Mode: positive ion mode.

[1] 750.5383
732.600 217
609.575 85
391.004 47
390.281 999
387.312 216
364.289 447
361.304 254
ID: Ion formula probably C43H77NO7P+. This scan alone may not settle the call. RT 53.4 min.

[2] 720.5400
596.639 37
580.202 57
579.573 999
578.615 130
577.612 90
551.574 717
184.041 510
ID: Ion formula probably C39H77NO8P+. What was isolated is the M+2 isotope of that ion. RT 53.7 min.

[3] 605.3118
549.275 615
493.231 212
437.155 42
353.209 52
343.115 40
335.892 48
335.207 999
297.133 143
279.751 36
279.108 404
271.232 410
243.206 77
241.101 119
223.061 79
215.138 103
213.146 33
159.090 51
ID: Composition C33H51O6P2+; not identified further. This scan alone may not settle the call. RT 53.8 min.

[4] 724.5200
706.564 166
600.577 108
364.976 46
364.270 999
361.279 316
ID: Composition C41H75NO7P+; not identified further. This scan alone may not settle the call. RT 54.3 min.

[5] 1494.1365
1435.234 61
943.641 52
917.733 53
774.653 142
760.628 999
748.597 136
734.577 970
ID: Ion formula probably C80H164N2NaO16P2+. This ion alone may not settle the call. Much of the strong signal is not assigned to this ion. RT 54.1 min.

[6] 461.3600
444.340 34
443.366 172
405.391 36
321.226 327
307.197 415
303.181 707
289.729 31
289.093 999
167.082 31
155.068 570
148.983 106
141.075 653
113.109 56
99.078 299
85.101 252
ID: Ion formula probably C29H49O4+. This scan alone may not settle the call. Much of the strong signal is not assigned to this ion. RT 55.0 min.

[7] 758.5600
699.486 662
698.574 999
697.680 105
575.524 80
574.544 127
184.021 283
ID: Precursor loses C3H9N to 699.486. RT 53.4 min.

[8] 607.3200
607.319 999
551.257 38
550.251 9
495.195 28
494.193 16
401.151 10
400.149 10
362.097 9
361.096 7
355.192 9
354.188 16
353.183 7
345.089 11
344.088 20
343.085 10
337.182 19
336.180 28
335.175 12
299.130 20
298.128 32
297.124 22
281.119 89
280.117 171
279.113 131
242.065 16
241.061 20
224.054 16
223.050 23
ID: Ion formula probably C33H51O6P2+. What was isolated is the M+2 isotope of that ion. RT 53.9 min.

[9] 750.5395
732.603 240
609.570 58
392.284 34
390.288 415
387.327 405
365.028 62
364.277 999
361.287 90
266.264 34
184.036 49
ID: Ion formula probably C43H77NO7P+. RT 54.4 min.

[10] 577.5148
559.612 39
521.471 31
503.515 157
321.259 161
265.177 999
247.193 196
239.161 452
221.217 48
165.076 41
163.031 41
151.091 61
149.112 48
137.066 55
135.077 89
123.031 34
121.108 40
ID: Composition C37H69O4+; not identified further. This scan alone may not settle the call. RT 53.8 min.

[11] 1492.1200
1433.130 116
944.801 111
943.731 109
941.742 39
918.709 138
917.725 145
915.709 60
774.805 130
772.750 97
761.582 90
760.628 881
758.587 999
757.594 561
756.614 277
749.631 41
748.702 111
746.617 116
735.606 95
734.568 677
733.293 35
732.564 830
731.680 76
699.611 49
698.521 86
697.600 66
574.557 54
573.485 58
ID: Ion formula probably C82H161N2O16P2+. This ion alone may not settle the call. Much of the strong signal is not assigned to this ion. RT 53.6 min.

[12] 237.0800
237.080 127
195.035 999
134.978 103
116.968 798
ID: Likely calcium adduct ion: CaC8H21O3S+. Confidence 0.93. RT 54.8 min.

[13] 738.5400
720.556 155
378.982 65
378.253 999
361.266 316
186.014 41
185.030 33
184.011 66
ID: Ion formula probably C42H77NO7P+. Confidence 0.51. RT 54.6 min.

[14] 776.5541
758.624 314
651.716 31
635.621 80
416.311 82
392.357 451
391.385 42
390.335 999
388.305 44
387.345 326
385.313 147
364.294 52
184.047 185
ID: Composition C45H79NO7P+; not identified further. Class: Glycerophospholipids. This scan alone may not settle the call. Confidence 0.96. RT 54.9 min.
Annotated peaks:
- 390.335 C25H44NO2+
- 387.345 C23H47O4+

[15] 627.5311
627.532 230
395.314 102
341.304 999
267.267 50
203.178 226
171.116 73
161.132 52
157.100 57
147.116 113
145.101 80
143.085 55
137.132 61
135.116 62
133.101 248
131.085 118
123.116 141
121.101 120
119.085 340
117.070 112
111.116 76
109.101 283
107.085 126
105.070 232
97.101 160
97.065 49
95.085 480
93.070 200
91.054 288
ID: Ion formula probably C41H71O4+. RT 54.3 min.
Annotated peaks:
- 627.532 C41H71O4+ precursor
- 395.314 C24H43O4+
- 341.304 C21H41O3+
- 267.267 C18H35O+
- 203.178 C15H23+
- 171.116 C13H15+
- 161.132 C12H17+
- 157.100 C12H13+
- 147.116 C11H15+
- 145.101 C11H13+
- 143.085 C11H11+
- 137.132 C10H17+
- 135.116 C10H15+
- 133.101 C10H13+
- 131.085 C10H11+
- 123.116 C9H15+
- 121.101 C9H13+
- 119.085 C9H11+
- 117.070 C9H9+
- 111.116 C8H15+
- 109.101 C8H13+
- 107.085 C8H11+
- 105.070 C8H9+
- 97.101 C7H13+
- 97.065 C6H9O+
- 95.085 C7H11+
- 93.070 C7H9+
- 91.054 C7H7+

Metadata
Organism or sample type: Mus musculus
MS platform: LTQ Orbitrap Velos
Material: lung
Method: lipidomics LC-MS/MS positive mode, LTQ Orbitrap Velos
Time: 4 days
Study: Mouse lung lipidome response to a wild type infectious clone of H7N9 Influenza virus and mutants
